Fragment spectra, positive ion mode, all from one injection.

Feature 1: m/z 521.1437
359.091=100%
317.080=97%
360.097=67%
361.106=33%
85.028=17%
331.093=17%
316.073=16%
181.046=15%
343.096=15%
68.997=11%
Precursor loses C6H10O5 to 359.091. Fragments with one fitting formula: 85.028 C4H5O2+. Elutes at 727 s.

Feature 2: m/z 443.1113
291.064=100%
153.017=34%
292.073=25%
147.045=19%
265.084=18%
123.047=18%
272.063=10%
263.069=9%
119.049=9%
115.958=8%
Formula candidates: C18H23N2O9S+, score 0.24. Elutes at 742 s.

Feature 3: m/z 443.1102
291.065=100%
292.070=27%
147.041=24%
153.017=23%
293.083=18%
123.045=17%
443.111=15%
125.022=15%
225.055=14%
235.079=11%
Fragments with one fitting formula: 123.045 C7H7O2+. Elutes at 742 s.

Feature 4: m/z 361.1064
361.107=100% C22H17O5+ precursor
343.098=75% C22H15O4+ (loss of H2O)
291.102=46% C19H15O3+ (loss of C3H2O2)
315.101=43% C21H15O3+ (loss of CH2O2)
346.082=42% C21H14O5+•
319.099=41%
185.061=35%
345.110=21%
273.090=20% C19H13O2+ (loss of C3H4O3)
301.084=19% C20H13O3+ (loss of C2H4O2)
Ion C22H17O5+, likely [M+H]+ of C22H16O5; structure open. Confidence 0.84. Elutes at 715 s.
Structure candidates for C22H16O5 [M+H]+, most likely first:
- CCc1cccc2c1C(=O)OC21c2ccc(O)cc2Oc2cc(O)ccc21 (0.05)
- Cc1c(O)ccc2c1Oc1c(ccc(O)c1C)C21OC(=O)c2ccccc21 (0.05)
- Cc1cc(O)c2c(c1)CC=C(C1=CC(=O)c3cc(C)cc(O)c3C1=O)C2=O (0.04)
- something else (0.86)

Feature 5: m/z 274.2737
274.273=100% C16H36NO2+ precursor
106.086=23% C4H12NO2+
88.074=14% C4H10NO+
222.213=10%
58.074=7%
256.267=7%
70.065=7% C4H8N+
195.846=7%
102.090=6% C5H12NO+
58.064=6% C3H8N+
Tentatively Lauryldiethanolamine, CCCCCCCCCCCCN(CCO)CCO or a related isomer (C16H35NO2, [M+H]+). Confidence 0.63. Elutes at 728 s.
Structure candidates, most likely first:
- Lauryldiethanolamine, CCCCCCCCCCCCN(CCO)CCO as [M+H]+ (0.43)
- Palmitic acid, CCCCCCCCCCCCCCCC(=O)O as [M+NH4]+ (0.22)
- Methyl pentadecanoate, CCCCCCCCCCCCCCC(=O)OC as [M+NH4]+ (0.03)
- something else (0.32)

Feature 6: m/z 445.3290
151.076=100% C9H11O2+
111.117=21% C8H15+
99.080=20% C6H11O+
69.069=18% C5H9+
152.077=12%
153.126=11% C10H17O+
60.064=11%
295.260=11% C19H35O2+
109.103=9%
71.922=8%
Tentative composition C28H45O4+. Confidence 0.81. Elutes at 688 s.

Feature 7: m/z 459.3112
151.075=100% C9H11O2+
165.090=13% C10H13O2+
123.082=12%
99.083=11%
183.103=11%
303.231=11% C20H31O2+
81.068=10%
125.094=10%
239.167=10%
103.054=7% C8H7+
Composition C28H43O5+; not identified further. This scan alone may not settle the call. Confidence 0.90. Elutes at 712 s.

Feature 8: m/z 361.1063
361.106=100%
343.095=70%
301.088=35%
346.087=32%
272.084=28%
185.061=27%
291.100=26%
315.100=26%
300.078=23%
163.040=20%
Ion C22H17O5+, likely [M+H]+ of C22H16O5; structure open. Elutes at 730 s.

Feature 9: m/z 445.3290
151.075=100% C9H11O2+
99.080=13% C6H11O+
139.110=10% C9H15O+
152.080=10%
70.074=8%
191.101=6%
140.120=6%
290.261=5%
153.056=4%
307.267=4%
Tentative composition C28H45O4+. Confidence 0.84. Elutes at 687 s.

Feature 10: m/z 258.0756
198.054=100% C12H8NO2+ (loss of C2H4O2)
199.058=42%
115.053=26% C9H7+
258.077=18% C14H12NO4+ precursor
244.063=14%
141.056=12% C10H7N+•
226.116=12%
170.060=12% C11H8NO+ (loss of C3H4O3)
245.061=12%
153.050=10%
Ion C14H12NO4+, likely [M+H]+ of C14H11NO4; structure open. This scan alone may not settle the call. Confidence 0.83. Elutes at 712 s.

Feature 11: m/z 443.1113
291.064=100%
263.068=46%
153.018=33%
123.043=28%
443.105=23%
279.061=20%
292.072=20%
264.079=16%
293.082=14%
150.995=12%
Formula candidates: C21H24NaO7S+, score 0.08. Elutes at 741 s.

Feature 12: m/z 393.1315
225.056=100% C14H9O3+
343.097=41% C22H15O4+ (loss of CH6O2)
152.062=38% C12H8+•
253.047=35% C15H9O4+
185.063=26%
344.095=24%
361.104=22% C22H17O5+ (loss of CH4O)
153.069=19% C12H9+
349.102=16%
317.080=16% C20H13O4+ (loss of C3H8O2)
Tentative composition C23H21O6+. Confidence 0.61. Elutes at 717 s.

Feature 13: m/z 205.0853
190.061=100% C11H10O3+•
205.086=44% C12H13O3+ precursor
147.042=41% C9H7O2+ (loss of C3H6O)
91.054=36% C7H7+
145.065=34% C10H9O+ (loss of C2H4O2)
191.066=31%
115.055=27% C9H7+ (loss of C3H6O3)
177.093=25%
173.061=21%
189.056=17%
Composition C12H13O3+; not identified further. This scan alone may not settle the call. Confidence 0.93. Elutes at 724 s.

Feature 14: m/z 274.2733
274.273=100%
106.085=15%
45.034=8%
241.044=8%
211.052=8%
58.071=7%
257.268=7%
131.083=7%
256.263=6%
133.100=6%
Composition C16H36NO2+; not identified further. Elutes at 728 s.

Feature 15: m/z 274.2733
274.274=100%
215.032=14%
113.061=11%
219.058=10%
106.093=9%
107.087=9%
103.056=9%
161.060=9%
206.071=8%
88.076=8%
Tentative composition C16H36NO2+. Elutes at 727 s.

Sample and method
Organism or sample type: Nepenthes x ventrata
MS platform: Bruker Daltonics maXis series
Study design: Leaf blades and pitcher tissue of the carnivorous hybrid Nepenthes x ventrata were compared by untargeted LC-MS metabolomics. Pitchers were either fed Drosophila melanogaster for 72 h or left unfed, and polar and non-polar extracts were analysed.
Material: leaf blade
Extract: polar (methanol buffer)
Time: 72 h
Method: concentrated injection, positive mode
Treatment: untreated (no prey)
Study: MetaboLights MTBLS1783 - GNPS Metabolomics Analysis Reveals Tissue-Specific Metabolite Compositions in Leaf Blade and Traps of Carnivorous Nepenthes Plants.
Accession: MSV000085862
